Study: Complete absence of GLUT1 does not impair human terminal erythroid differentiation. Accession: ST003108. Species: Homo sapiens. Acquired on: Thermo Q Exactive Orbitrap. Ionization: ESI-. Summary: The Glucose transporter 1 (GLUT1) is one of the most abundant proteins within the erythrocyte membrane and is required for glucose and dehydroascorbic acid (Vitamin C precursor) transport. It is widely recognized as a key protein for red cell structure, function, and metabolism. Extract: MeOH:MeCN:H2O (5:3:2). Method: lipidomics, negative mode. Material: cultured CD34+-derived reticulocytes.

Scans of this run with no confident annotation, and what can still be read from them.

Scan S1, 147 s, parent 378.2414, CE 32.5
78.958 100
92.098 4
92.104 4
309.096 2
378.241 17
Tentative composition C18H37NO5P-. Much of the strong signal is not assigned to this ion.

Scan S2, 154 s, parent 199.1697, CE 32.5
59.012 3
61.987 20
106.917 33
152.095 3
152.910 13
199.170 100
Tentative composition C12H23O2-.

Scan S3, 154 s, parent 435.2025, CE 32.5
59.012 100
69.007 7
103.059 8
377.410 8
Tentative composition C23H31O8-. Much of the strong signal is not assigned to this ion.

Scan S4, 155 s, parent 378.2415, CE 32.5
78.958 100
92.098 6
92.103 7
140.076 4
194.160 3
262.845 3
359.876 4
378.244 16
Tentative composition C18H37NO5P-. Much of the strong signal is not assigned to this ion.

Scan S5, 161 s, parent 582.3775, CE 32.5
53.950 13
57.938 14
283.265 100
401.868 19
Composition C28H57NO9P-; not identified further. This scan alone may not settle the call.

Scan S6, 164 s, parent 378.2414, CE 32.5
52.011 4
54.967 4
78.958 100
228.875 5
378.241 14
Composition C18H37NO5P-; not identified further. Much of the strong signal is not assigned to this ion.

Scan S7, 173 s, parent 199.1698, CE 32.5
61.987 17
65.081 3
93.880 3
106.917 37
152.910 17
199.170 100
Tentative composition C12H23O2-.

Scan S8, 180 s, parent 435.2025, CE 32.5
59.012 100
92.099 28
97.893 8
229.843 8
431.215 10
Tentative composition C23H31O8-.

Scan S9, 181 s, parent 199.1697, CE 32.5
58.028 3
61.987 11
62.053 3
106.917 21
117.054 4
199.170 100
Tentative composition C12H23O2-. This scan alone may not settle the call.

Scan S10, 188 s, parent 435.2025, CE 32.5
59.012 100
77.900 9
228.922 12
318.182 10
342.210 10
Tentative composition C23H31O8-.

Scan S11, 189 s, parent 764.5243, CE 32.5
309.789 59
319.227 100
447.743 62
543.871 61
Probably PE O-38:6;O, C43H76NO8P, as [M-H]-. Much of the strong signal is not assigned to this ion.

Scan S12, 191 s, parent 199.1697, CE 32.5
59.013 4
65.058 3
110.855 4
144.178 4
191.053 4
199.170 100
Tentative composition C12H23O2-. This scan alone may not settle the call.

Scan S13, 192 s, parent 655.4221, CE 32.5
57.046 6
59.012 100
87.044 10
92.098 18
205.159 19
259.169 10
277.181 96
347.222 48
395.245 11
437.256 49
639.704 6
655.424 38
Tentative composition C39H59O8-. The call may need more than this one scan.

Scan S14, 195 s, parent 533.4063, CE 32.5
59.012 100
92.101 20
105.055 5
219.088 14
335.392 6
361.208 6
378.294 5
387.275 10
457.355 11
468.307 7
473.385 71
Mass differences fit C2H4O2 to 473.385. Tentative formulas, best first: C30H53N4O4- 0.36.

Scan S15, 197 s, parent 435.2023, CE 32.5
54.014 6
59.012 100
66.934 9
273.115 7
Tentative composition C23H31O8-. This scan alone may not settle the call.

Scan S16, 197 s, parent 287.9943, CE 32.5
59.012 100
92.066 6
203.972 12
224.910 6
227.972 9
Tentative formulas, best first: C8H8N3O5P2- 0.30.

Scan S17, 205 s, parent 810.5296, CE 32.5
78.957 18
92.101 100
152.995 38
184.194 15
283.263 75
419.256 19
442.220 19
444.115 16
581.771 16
Tentative composition C44H77NO10P-.

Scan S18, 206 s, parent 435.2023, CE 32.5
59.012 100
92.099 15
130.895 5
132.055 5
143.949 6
Tentative composition C23H31O8-.

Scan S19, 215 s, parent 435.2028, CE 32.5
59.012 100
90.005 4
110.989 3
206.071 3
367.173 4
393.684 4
Tentative composition C23H31O8-.

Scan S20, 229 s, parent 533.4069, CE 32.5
59.012 100
137.071 11 C7H9N2O-
149.952 14
457.349 16
473.384 72 C28H49N4O2- (loss of C2H4O2)
Tentative composition C30H53N4O4-. This scan alone may not settle the call. Confidence 0.81.

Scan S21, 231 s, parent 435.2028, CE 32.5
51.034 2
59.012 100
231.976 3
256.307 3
Tentative composition C23H31O8-. This scan alone may not settle the call.

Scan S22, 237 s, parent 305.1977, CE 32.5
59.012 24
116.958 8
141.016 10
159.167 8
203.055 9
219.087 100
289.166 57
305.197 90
Tentative formulas, best first: C16H25N4O2- 0.55. If right, neutral C16H26N4O2, [M-H]-. Under C16H25N4O2-: fragments: 289.166 C15H21N4O2-, 219.087 C10H11N4O2-.

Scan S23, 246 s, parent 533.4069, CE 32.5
59.012 100
91.865 11
128.851 11
219.088 10 C10H11N4O2-
398.954 11
473.390 52
Tentative composition C30H53N4O4-. This scan alone may not settle the call. Confidence 0.81.

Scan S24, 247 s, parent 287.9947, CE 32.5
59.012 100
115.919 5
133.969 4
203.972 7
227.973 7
Tentative formulas, best first: C8H8N3O5P2- 0.33.

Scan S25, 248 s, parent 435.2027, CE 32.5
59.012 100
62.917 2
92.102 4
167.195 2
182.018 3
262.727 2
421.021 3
Tentative composition C23H31O8-. This scan alone may not settle the call.

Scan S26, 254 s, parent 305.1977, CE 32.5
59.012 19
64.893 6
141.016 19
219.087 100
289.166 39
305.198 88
Tentative formulas, best first: C16H25N4O2- 0.60. If right, neutral C16H26N4O2, [M-H]-. Under C16H25N4O2-: main product ions: 289.166 C15H21N4O2-, 219.087 C10H11N4O2-.

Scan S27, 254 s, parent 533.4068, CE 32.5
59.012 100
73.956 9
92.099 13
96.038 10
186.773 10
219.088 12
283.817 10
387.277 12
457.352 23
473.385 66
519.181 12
Mass differences fit C2H4O2 to 473.385. Tentative formulas, best first: C30H53N4O4- 0.23.

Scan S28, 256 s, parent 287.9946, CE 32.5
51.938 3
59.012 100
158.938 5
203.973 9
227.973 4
Tentative formulas, best first: C10H8Cl2N3O3- 0.11.

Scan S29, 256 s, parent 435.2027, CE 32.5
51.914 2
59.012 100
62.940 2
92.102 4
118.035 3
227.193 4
Tentative composition C23H31O8-.
